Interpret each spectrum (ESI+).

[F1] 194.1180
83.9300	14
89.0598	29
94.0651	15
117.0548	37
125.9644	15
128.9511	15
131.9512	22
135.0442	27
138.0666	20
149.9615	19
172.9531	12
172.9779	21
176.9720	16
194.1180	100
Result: Ion C11H16NO2+, likely [M+H]+ of C11H15NO2; structure open. Some main peaks are unassigned, so the spectrum may be mixed. RT = 39 s

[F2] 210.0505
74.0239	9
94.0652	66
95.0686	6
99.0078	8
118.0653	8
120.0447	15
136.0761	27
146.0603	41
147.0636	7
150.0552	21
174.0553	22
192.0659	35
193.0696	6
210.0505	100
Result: Low-mass fragments fit 99.0078 C4H3O3+, 74.0239 C2H4NO2+. No confident formula. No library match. RT = 31 s

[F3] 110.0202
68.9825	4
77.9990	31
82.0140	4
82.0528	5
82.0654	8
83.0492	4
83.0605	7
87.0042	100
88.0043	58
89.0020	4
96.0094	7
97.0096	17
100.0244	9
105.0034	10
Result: Probably not a sample metabolite as such: magnesium adduct ion, MgC2H4N3O+. (p = 0.91). RT = 40 s

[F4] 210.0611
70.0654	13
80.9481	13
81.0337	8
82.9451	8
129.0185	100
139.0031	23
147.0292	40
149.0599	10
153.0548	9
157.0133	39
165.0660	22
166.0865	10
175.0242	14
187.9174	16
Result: Tentatively Citric acid, O=C(O)CC(O)(CC(=O)O)C(=O)O (C6H8O7, [M+NH4]+). (p = 0.70). RT = 27 s.
Annotated peaks: 81.0337 C5H5O+ | 129.0185 C5H5O4+ (loss of CH7NO3) | 147.0292 C5H7O5+ (loss of CH5NO2) | 157.0133 C6H5O5+ (loss of 2 H2O + NH3) | 175.0242 C6H7O6+ (loss of H2O + NH3)
Candidates for C6H8O7 [M+NH4]+, with the chance of each: 70% Citric acid, O=C(O)CC(O)(CC(=O)O)C(=O)O | 9% 2-(dioxiran-3-ylmethyl)-2-hydroxybutanedioic acid, O=C(O)CC(O)(CC1OO1)C(=O)O | 21% none of these

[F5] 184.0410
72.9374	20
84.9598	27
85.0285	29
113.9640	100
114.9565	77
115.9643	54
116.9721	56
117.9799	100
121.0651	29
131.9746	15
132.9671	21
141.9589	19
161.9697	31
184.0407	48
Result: Low-mass fragments fit 121.0651 C8H9O+, 85.0285 C4H5O2+. No confident formula. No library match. RT = 32 s

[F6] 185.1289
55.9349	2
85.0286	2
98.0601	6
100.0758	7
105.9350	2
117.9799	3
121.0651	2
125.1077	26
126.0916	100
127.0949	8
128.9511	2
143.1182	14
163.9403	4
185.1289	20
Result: Ion C9H17N2O2+, likely [M+H]+ of C9H16N2O2; structure open. (p = 0.86). RT = 38 s.
Annotated peaks: 98.0601 C5H8NO+ (loss of C4H9NO) | 100.0758 C5H10NO+ (loss of C4H7NO) | 125.1077 C7H13N2+ (loss of C2H4O2) | 126.0916 C7H12NO+ (loss of C2H5NO) | 143.1182 C7H15N2O+ (loss of C2H2O) | 185.1289 C9H17N2O2+ (precursor)
Candidates for C9H16N2O2 [M+H]+, with the chance of each: 44% N-[3-(2-oxopyrrolidin-1-yl)propyl]acetamide, CC(=O)NCCCN1CCCC1=O | 56% none of these

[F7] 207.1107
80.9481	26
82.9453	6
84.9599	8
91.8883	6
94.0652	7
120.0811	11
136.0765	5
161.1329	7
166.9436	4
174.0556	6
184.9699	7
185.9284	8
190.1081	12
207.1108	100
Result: Likely inorganic or metal-containing ion. A better scan would help confirm this. (p = 0.78). RT = 41 s

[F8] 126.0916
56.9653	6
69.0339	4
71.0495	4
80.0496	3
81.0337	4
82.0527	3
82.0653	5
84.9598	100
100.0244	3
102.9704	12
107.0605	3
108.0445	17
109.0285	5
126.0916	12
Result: Ion formula C7H12NO+; adduct and structure open. A better scan would help confirm this. Some main peaks are unassigned, so the spectrum may be mixed. RT = 34 s

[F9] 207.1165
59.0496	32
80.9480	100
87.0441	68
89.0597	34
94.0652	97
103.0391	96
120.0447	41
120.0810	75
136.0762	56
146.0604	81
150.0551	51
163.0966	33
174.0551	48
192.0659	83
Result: Low-mass fragments fit 89.0597 C4H9O2+, 87.0441 C4H7O2+, 59.0496 C3H7O+. Commonly read as 89.0597 (polyethylene glycol unit), though other structures fit. No confident formula. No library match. RT = 34 s

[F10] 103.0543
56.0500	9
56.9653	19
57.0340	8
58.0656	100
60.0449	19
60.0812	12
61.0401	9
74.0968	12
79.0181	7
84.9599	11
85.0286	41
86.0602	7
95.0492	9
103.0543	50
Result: Ion formula probably C8H7+. This ion alone may not settle the call. Some main peaks are unassigned, so the spectrum may be mixed. RT = 33 s

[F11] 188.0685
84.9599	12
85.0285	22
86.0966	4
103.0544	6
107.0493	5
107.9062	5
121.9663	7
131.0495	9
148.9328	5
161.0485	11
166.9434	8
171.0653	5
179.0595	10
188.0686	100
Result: Ion formula C9H11NNaO2+; adduct and structure open. This ion alone may not settle the call. RT = 30 s

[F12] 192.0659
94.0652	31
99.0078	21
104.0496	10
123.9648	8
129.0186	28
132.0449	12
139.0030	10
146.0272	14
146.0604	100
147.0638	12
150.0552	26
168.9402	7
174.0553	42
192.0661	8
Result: Ion C10H10NO3+, likely [M+H]+ of C10H9NO3; structure open. (p = 0.83). RT = 32 s.
Annotated peaks: 94.0652 C6H8N+ (loss of C4H2O3) | 99.0078 C4H3O3+ (loss of C6H7N) | 104.0496 C7H6N+ (loss of C3H4O3) | 132.0449 C8H6NO+ (loss of C2H4O2) | 146.0604 C9H8NO+ (loss of CH2O2) | 150.0552 C8H8NO2+ (loss of C2H2O) | 174.0553 C10H8NO2+ (loss of H2O) | 192.0661 C10H10NO3+ (precursor)

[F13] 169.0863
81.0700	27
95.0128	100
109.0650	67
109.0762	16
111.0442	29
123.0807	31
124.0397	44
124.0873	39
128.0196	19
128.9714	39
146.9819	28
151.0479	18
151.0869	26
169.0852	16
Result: Precursor loses CH2O2 to 123.0807, C2H4O2 to 109.0650. Low-mass fragments fit 124.0873 C6H10N3+, 124.0397 C6H6NO2+, 123.0807 C8H11O+, 111.0442 C6H7O2+, 109.0762 C6H9N2+, 109.0650 C7H9O+, 95.0128 C5H3O2+, 81.0700 C6H9+. No confident formula. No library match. RT = 39 s

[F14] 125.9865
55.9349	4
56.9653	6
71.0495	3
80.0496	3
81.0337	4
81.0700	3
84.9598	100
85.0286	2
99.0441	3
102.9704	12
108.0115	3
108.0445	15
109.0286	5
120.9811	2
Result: Probably not a sample metabolite as such: calcium adduct ion, CaC3H4NO2+. (p = 0.65). RT = 27 s

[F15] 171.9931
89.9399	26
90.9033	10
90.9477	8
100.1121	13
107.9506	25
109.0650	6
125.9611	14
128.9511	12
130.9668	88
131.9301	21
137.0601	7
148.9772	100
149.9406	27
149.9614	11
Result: Likely inorganic or metal-containing ion. (p = 0.80). RT = 41 s

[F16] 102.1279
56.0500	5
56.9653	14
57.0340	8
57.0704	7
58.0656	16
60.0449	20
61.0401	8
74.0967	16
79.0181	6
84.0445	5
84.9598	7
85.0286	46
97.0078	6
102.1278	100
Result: Ion C6H16N+, likely [M+H]+ of C6H15N; structure open. RT = 42 s

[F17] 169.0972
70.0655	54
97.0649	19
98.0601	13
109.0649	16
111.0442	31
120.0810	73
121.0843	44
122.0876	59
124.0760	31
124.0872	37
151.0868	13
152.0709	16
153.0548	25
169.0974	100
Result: Ion formula C8H13N2O2+; adduct and structure open. RT = 29 s

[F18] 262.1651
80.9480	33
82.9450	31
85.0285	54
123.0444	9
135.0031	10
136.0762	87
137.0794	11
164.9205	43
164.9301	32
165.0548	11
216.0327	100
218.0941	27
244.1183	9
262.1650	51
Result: Ion formula probably C12H24NO5+. Some main peaks are unassigned, so the spectrum may be mixed. RT = 27 s

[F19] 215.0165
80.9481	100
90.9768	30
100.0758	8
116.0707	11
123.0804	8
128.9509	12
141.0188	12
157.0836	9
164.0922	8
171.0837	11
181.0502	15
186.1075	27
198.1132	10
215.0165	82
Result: Likely inorganic or metal-containing ion. A better scan would help confirm this. (p = 0.78). RT = 35 s

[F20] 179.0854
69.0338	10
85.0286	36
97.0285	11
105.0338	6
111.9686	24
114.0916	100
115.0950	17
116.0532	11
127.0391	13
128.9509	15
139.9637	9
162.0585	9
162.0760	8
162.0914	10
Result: Low-mass fragments fit 114.0916 C6H12NO+. Candidate ion formulas, none certain: C6H15N2O2S+ (score 0.35, explains 44%). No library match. RT = 32 s

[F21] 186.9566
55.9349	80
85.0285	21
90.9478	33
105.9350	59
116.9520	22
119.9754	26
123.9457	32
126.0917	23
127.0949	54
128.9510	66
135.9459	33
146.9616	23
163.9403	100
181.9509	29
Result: Likely inorganic or metal-containing ion. (p = 0.80). RT = 37 s

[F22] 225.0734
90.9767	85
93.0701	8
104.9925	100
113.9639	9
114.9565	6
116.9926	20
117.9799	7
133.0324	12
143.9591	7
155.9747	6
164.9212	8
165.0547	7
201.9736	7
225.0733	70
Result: Ion formula C9H14NaO5+; adduct and structure open. This ion alone may not settle the call. Some main peaks are unassigned, so the spectrum may be mixed. RT = 41 s

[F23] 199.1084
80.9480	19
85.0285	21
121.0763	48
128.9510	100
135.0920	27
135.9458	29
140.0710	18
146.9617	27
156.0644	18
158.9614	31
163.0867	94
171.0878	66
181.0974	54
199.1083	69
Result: Ion C9H15N2O3+, likely [M+H]+ of C9H14N2O3; structure open. RT = 28 s

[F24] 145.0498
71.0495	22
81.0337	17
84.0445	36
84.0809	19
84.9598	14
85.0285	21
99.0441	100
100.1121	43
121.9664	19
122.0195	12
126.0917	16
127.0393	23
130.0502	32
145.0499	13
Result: Precursor loses H2O to 127.0393, CH2O2 to 99.0441, C2H4O2 to 85.0285, C2H2O3 to 71.0495. Low-mass fragments fit 127.0393 C6H7O3+, 99.0441 C5H7O2+, 85.0285 C4H5O2+, 84.0445 C4H6NO+, 81.0337 C5H5O+, 71.0495 C4H7O+. Commonly read as 84.0445 (glutamate or glutamine fragment), though other structures fit. No confident formula. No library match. RT = 36 s

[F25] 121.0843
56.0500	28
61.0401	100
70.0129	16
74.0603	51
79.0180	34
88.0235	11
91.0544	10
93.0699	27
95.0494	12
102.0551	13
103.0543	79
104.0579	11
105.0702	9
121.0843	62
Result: Ion formula probably C8H10N+. The selected precursor is its M+1 isotope peak. RT = 35 s

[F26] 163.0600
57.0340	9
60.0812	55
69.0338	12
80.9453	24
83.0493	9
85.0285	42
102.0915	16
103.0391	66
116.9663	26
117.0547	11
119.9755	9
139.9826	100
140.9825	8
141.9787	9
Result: Ion formula C6H11O5+; adduct and structure open. RT = 43 s

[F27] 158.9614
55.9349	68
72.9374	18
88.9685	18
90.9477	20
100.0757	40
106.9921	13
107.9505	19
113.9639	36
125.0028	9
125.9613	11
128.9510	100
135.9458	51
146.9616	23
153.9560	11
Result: Likely inorganic or metal-containing ion. (p = 0.80). RT = 34 s

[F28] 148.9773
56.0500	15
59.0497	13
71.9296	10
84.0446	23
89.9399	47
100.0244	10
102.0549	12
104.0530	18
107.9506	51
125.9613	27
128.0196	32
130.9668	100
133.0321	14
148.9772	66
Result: Likely inorganic or metal-containing ion. (p = 0.80). RT = 40 s

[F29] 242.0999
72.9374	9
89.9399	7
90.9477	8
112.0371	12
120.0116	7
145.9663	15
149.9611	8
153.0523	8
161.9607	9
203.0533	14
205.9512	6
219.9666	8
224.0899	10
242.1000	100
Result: Ion formula probably C9H17NNaO5+. A better scan would help confirm this. RT = 35 s

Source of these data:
Organism or sample type: Homo sapiens
Mass spectrometer: Q Exactive
Study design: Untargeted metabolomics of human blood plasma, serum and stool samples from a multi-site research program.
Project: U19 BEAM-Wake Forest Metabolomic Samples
Tags: Serum, Plasma, Fecal
Repository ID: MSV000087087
